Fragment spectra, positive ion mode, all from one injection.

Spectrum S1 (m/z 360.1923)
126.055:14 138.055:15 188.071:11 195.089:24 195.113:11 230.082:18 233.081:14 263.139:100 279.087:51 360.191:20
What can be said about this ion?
Tentative composition C19H26N3O4+. RT = 2.3 min.
Assigned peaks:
- 138.055 C7H8NO2+
- 188.071 C11H10NO2+
- 195.089 C10H13NO3+•
- 195.113 C10H15N2O2+
- 230.082 C13H12NO3+
- 233.081 C13H13O4+
- 263.139 C14H19N2O3+ (C5H7NO lost)
- 360.191 C19H26N3O4+ (precursor)
Candidates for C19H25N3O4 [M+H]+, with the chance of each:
- 38% Pro-Pro-Phe, O=C(O)C(Cc1ccccc1)NC(=O)C1CCCN1C(=O)C1CCCN1
- 5% Phe-Pro-Pro, NC(Cc1ccccc1)C(=O)N1CCCC1C(=O)N1CCCC1C(=O)O
- 57% not listed

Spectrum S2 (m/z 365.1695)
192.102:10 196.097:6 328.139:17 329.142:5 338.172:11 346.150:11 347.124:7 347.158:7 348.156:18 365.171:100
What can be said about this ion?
Neutral losses: H2O to 347.158. RT = 2.3 min

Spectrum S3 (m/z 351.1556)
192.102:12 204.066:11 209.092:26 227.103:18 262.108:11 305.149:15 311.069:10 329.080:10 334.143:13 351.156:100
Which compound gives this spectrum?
Tentative composition C17H23N2O6+. RT = 2.3 min.
Assigned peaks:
- 192.102 C11H14NO2+
- 204.066 C11H10NO3+
- 209.092 C10H13N2O3+
- 227.103 C10H15N2O4+
- 262.108 C14H16NO4+ (C3H7NO2 lost)
- 305.149 C16H21N2O4+ (CH2O2 lost)
- 351.156 C17H23N2O6+ (precursor)

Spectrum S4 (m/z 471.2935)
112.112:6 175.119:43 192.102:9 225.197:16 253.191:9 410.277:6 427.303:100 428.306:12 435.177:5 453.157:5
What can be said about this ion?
Neutral losses: CO2 to 427.303. Fragments with one fitting formula: 112.112 C7H14N+. RT = 2.3 min

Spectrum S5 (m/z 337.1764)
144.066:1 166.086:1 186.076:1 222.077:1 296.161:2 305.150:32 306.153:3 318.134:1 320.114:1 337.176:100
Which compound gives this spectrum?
C17H25N2O5+; most likely C17H24N2O5 as [M+H]+. No structure assigned. Class: Carboxylic acids and derivatives. This scan alone may not settle the call. RT = 2.3 min.
Assigned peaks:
- 186.076 C8H12NO4+
- 305.150 C16H21N2O4+ (CH4O lost)
- 337.176 C17H25N2O5+ (precursor)

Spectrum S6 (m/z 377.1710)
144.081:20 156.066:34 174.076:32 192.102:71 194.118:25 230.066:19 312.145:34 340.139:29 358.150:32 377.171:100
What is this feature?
C19H25N2O6+; most likely C19H24N2O6 as [M+H]+. No structure assigned. RT = 2.3 min.
Assigned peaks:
- 144.081 C10H10N+
- 156.066 C7H10NO3+
- 174.076 C7H12NO4+
- 192.102 C11H14NO2+
- 194.118 C11H16NO2+
- 230.066 C9H12NO6+
- 312.145 C15H22NO6+ (C4H3N lost)
- 377.171 C19H25N2O6+ (precursor)
Candidates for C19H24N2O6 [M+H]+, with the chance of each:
- 20% COc1cc2c(cc1OC)CN1C(=O)N(CCCCCC(=O)O)C(=O)C1C2
- 3% O=C(CCNCC(=O)C(O)C(O)C(O)CO)Nc1ccc2ccccc2c1 (in silico)
- 77% not listed

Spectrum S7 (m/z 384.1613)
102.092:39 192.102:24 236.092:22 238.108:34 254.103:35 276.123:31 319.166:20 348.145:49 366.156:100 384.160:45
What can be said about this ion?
Fragments with one fitting formula: 102.092 C5H12NO+. RT = 2.3 min

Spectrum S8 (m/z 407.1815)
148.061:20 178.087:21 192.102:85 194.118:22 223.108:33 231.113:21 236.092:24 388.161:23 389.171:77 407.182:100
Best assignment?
Tentative composition C20H27N2O7+. RT = 2.4 min.
Assigned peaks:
- 148.061 C5H10NO4+
- 178.087 C10H12NO2+
- 192.102 C11H14NO2+
- 194.118 C11H16NO2+
- 223.108 C11H15N2O3+
- 231.113 C13H15N2O2+
- 236.092 C12H14NO4+
- 389.171 C20H25N2O6+ (H2O lost)
- 407.182 C20H27N2O7+ (precursor)

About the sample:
Species: Herbiconiux sp. YR403
MS platform: Q Exactive
Preparation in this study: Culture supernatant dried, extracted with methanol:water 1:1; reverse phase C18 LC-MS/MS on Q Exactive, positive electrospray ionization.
Extract: methanol-water (1:1)
Material: culture supernatant
Strain: Herbiconiux sp. YR403
Medium: R2A
Method: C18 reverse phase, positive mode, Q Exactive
Study: Populus trees 153 microbial isolates
Repository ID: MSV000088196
